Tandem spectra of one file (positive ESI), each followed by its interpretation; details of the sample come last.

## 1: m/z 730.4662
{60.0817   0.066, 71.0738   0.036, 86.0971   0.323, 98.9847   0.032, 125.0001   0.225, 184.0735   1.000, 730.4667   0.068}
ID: Likely the lipid PC 30:4;O2 (C38H69NO10P, [M]+). Estimated probability 0.86. Energy setting: 27.5.
Fragment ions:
- 60.0817: C3H10N+
- 86.0971: C5H12N+
- 125.0001: C2H6O4P+
- 184.0735: C5H15NO4P+
- 730.4667: precursor

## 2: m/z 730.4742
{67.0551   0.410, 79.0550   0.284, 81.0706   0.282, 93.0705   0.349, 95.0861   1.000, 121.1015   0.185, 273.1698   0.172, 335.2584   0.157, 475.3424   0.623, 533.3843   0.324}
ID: Likely formula C38H64O12 ([M+NH4]+, ion C38H68NO12+). Estimated probability 0.72. Energy setting: 27.5.
Fragment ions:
- 67.0551: C5H7+
- 79.0550: C6H7+
- 81.0706: C6H9+
- 93.0705: C7H9+
- 95.0861: C7H11+
- 121.1015: C9H13+
- 273.1698: C14H25O5+
- 335.2584: C21H35O3+
- 475.3424: C29H47O5+
- 533.3843: C32H53O6+

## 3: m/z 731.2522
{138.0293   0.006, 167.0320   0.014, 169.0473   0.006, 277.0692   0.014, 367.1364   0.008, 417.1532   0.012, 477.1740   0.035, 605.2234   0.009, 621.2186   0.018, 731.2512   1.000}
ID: Tentative composition C34H44NaO16+. Estimated probability 0.80. Energy setting: 27.5.
Possible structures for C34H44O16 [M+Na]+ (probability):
- COc1cc(C2OCC3C(c4ccc(OC5OC(COC(C)=O)C(O)C(O)C5OC5OC(C)C(O)C(O)C5O)c(OC)c4)OCC23)ccc1O (0.20)
- not listed (0.80)
Fragment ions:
- 167.0320: C6H8NaO4+
- 169.0473: C6H10NaO4+
- 277.0692: C12H14NaO6+
- 367.1364: C16H24NaO8+
- 605.2234: C30H37O13+
- 621.2186: C30H37O14+
- 731.2512: precursor

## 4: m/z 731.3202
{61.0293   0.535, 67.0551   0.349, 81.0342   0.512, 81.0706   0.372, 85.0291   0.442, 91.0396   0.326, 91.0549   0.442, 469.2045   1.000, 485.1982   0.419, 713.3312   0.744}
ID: Fragments with one fitting formula: 91.0396 C3H7O3+. No confident formula. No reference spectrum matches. Energy setting: 27.5.

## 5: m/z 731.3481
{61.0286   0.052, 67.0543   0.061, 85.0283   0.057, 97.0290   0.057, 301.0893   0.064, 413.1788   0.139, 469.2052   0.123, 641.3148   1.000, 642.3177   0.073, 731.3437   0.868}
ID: Tentative composition C33H56NaO16+. Estimated probability 0.63. Energy setting: 27.5.
Fragment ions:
- 61.0286: C2H5O2+
- 67.0543: C5H7+
- 85.0283: C4H5O2+
- 97.0290: C5H5O2+
- 301.0893: C11H18NaO8+
- 413.1788: C18H30NaO9+
- 469.2052: C21H34NaO10+
- 731.3437: precursor

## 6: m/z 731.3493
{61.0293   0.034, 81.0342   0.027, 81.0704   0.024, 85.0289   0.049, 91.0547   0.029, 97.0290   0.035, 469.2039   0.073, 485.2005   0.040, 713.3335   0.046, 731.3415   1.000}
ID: Fragments with one fitting formula: 97.0290 C5H5O2+, 91.0547 C7H7+, 85.0289 C4H5O2+, 81.0704 C6H9+. Often a marker: 91.0547 (benzyl or tropylium); isomers are possible. No confident formula. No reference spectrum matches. Energy setting: 27.5.

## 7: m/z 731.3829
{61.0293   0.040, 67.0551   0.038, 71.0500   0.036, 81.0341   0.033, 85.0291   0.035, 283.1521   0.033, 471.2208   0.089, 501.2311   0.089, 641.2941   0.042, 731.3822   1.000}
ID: No confident formula. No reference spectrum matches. Energy setting: 27.5.

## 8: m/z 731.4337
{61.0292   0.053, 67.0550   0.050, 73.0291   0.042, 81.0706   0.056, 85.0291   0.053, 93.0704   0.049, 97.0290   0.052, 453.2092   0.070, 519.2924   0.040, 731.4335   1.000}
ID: Likely formula C39H64O11 ([M+Na]+, ion C39H64NaO11+). Estimated probability 0.81. Energy setting: 27.5.
Fragment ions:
- 61.0292: C2H5O2+
- 67.0550: C5H7+
- 73.0291: C3H5O2+
- 81.0706: C6H9+
- 85.0291: C4H5O2+
- 93.0704: C7H9+
- 97.0290: C5H5O2+
- 453.2092: C21H34NaO9+
- 519.2924: C27H44NaO8+
- 731.4335: precursor

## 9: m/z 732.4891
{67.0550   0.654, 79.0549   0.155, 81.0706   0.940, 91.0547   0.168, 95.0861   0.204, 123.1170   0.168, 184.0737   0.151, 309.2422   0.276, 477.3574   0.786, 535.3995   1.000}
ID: Likely formula C38H66O12 ([M+NH4]+, ion C38H70NO12+). Estimated probability 0.87. Energy setting: 27.5.
Fragment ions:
- 67.0550: C5H7+
- 79.0549: C6H7+
- 81.0706: C6H9+
- 91.0547: C7H7+
- 95.0861: C7H11+
- 123.1170: C9H15+
- 184.0737: C9H12O4+•
- 309.2422: C19H33O3+
- 477.3574: C29H49O5+
- 535.3995: C32H55O6+

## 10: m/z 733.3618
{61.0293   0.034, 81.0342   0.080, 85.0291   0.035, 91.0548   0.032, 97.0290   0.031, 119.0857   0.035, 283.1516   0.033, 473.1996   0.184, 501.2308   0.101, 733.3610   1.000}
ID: Fragments with one fitting formula: 119.0857 C9H11+, 97.0290 C5H5O2+, 91.0548 C7H7+. Often a marker: 91.0548 (benzyl or tropylium); isomers are possible. No confident formula. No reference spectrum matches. Energy setting: 27.5.

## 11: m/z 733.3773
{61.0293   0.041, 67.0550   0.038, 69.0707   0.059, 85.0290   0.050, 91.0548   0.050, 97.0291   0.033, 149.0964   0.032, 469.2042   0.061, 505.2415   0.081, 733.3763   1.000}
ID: Fragments with one fitting formula: 149.0964 C10H13O+, 91.0548 C7H7+, 85.0290 C4H5O2+. Often a marker: 91.0548 (benzyl or tropylium); isomers are possible. No confident formula. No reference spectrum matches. Energy setting: 27.5.

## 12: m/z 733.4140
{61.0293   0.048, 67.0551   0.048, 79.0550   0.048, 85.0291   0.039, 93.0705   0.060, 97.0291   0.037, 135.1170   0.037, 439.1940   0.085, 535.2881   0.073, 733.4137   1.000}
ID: Likely formula C38H62O12 ([M+Na]+, ion C38H62NaO12+). Estimated probability 0.84. Energy setting: 27.5.
Fragment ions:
- 61.0293: C2H5O2+
- 67.0551: C5H7+
- 79.0550: C6H7+
- 85.0291: C4H5O2+
- 93.0705: C7H9+
- 97.0291: C5H5O2+
- 135.1170: C10H15+
- 439.1940: C20H32NaO9+
- 535.2881: C27H44NaO9+
- 733.4137: precursor

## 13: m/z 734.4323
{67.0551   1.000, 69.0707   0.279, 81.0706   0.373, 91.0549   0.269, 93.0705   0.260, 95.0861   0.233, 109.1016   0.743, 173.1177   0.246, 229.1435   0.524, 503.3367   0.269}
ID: Likely formula C36H60O14 ([M+NH4]+, ion C36H64NO14+). Estimated probability 0.78. Energy setting: 27.5.
Fragment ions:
- 67.0551: C5H7+
- 69.0707: C5H9+
- 81.0706: C6H9+
- 91.0549: C7H7+
- 93.0705: C7H9+
- 95.0861: C7H11+
- 109.1016: C8H13+
- 173.1177: C9H17O3+
- 229.1435: C12H21O4+

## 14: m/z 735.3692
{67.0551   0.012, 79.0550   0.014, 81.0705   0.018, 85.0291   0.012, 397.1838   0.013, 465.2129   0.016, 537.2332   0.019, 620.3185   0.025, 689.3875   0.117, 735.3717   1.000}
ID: No confident formula. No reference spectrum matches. Energy setting: 27.5.

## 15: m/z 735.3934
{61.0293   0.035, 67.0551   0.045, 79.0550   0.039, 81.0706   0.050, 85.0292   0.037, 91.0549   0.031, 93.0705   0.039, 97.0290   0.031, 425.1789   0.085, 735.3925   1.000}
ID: Fragments with one fitting formula: 97.0290 C5H5O2+, 93.0705 C7H9+. No confident formula. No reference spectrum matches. Energy setting: 27.5.

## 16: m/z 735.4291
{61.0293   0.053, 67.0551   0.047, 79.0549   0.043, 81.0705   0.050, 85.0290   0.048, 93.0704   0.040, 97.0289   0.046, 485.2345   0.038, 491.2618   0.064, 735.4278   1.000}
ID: Fragments with one fitting formula: 97.0289 C5H5O2+, 93.0704 C7H9+. No confident formula. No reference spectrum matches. Energy setting: 27.5.

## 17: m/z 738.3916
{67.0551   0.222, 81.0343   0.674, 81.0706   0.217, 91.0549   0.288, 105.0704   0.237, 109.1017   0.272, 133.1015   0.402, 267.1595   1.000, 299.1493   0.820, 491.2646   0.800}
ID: Tentative composition C34H60NO16+. Estimated probability 0.56. Energy setting: 27.5.
Fragment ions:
- 67.0551: C5H7+
- 81.0343: C5H5O+
- 81.0706: C6H9+
- 91.0549: C7H7+
- 105.0704: C8H9+
- 109.1017: C8H13+
- 133.1015: C10H13+
- 267.1595: C15H23O4+
- 299.1493: C15H23O6+

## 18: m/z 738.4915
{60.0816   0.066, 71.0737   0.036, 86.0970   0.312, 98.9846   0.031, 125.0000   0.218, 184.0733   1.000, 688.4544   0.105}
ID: Fragments with one fitting formula: 86.0970 C5H12N+. Formula candidates: C37H73NO11P+ (87% of fragment height). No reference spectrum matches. Energy setting: 27.5.

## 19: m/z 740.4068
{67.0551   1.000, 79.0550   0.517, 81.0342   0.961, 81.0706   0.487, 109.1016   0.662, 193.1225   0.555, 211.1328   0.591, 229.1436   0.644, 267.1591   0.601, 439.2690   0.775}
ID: Fragments with one fitting formula: 109.1016 C8H13+. No confident formula. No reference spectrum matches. Energy setting: 27.5.

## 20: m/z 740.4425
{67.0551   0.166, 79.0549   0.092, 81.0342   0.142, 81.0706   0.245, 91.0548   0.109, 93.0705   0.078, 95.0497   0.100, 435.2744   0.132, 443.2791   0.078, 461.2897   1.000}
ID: Fragments with one fitting formula: 95.0497 C6H7O+, 93.0705 C7H9+, 91.0548 C7H7+. No confident formula. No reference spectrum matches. Energy setting: 27.5.

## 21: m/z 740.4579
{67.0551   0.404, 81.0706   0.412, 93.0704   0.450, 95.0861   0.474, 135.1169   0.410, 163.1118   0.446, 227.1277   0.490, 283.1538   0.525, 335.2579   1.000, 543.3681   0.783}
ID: Tentative composition C39H66NO12+. Estimated probability 0.64. Energy setting: 27.5.
Fragment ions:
- 67.0551: C5H7+
- 81.0706: C6H9+
- 93.0704: C7H9+
- 95.0861: C7H11+
- 135.1169: C10H15+
- 163.1118: C11H15O+
- 227.1277: C12H19O4+
- 283.1538: C15H23O5+
- 335.2579: C21H35O3+
- 543.3681: C33H51O6+

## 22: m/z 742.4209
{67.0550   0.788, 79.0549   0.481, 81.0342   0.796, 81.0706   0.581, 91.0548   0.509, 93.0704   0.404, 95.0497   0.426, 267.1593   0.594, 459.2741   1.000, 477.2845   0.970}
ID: Fragments with one fitting formula: 95.0497 C6H7O+, 93.0704 C7H9+, 91.0548 C7H7+. Often a marker: 91.0548 (benzyl or tropylium); isomers are possible. No confident formula. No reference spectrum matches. Energy setting: 27.5.

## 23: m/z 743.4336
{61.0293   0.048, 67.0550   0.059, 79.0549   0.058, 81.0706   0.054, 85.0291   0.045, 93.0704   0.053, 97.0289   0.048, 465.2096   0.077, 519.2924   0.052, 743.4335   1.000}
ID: Fragments with one fitting formula: 97.0289 C5H5O2+, 93.0704 C7H9+. No confident formula. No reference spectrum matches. Energy setting: 27.5.

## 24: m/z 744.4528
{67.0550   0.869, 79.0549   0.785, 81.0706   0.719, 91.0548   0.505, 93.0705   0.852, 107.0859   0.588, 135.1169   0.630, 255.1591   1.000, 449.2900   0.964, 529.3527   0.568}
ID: Tentative composition C38H66NO13+. Estimated probability 0.56. Energy setting: 27.5.
Fragment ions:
- 67.0550: C5H7+
- 79.0549: C6H7+
- 81.0706: C6H9+
- 91.0548: C7H7+
- 93.0705: C7H9+
- 107.0859: C8H11+
- 135.1169: C10H15+
- 255.1591: C14H23O4+
- 449.2900: C26H41O6+

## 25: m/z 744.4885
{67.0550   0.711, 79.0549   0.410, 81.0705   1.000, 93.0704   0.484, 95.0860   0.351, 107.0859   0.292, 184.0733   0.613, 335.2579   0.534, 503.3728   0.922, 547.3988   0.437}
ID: Fragments with one fitting formula: 107.0859 C8H11+, 95.0860 C7H11+, 93.0704 C7H9+. No confident formula. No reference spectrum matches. Energy setting: 27.5.

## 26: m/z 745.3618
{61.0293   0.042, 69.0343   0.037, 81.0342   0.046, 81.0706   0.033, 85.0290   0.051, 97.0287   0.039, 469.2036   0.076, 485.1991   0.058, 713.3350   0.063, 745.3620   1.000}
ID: Precursor loses CH4O to 713.3350. Fragments with one fitting formula: 97.0287 C5H5O2+, 85.0290 C4H5O2+. No confident formula. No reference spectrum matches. Energy setting: 27.5.

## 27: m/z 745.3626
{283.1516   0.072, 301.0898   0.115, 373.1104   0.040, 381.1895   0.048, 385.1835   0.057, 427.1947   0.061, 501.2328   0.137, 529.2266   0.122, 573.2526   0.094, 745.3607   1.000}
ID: Tentative composition C34H58NaO16+. Estimated probability 0.59. Energy setting: 27.5.
Fragment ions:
- 283.1516: C13H24NaO5+
- 301.0898: C11H18NaO8+
- 373.1104: C14H22NaO10+
- 385.1835: C17H30NaO8+
- 427.1947: C19H32NaO9+
- 501.2328: C24H37O11+
- 745.3607: precursor

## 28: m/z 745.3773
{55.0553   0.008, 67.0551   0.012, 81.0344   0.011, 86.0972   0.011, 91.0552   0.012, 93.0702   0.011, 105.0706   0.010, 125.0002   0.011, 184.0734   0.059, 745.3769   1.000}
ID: Fragments with one fitting formula: 93.0702 C7H9+. No confident formula. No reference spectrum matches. Energy setting: 27.5.

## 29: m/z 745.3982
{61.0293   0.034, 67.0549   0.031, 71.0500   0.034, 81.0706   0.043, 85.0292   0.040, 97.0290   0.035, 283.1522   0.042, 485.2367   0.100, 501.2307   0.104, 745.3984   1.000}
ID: Fragments with one fitting formula: 97.0290 C5H5O2+. No confident formula. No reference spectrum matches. Energy setting: 27.5.

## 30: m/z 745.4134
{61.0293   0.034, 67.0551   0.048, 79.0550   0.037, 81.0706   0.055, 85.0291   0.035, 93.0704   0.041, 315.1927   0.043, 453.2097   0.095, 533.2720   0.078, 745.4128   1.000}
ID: Likely formula C39H62O12 ([M+Na]+, ion C39H62NaO12+). Estimated probability 0.80. Energy setting: 27.5.
Fragment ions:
- 61.0293: C2H5O2+
- 67.0551: C5H7+
- 79.0550: C6H7+
- 81.0706: C6H9+
- 85.0291: C4H5O2+
- 93.0704: C7H9+
- 315.1927: C18H28NaO3+
- 453.2097: C21H34NaO9+
- 533.2720: C27H42NaO9+
- 745.4128: precursor

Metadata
Study organism: Bergenia purpurascens
Mass spectrometer: Q Exactive
Dataset: Reference metabolome of Bergenia purpurascens, several tissues, redundant spectra removed
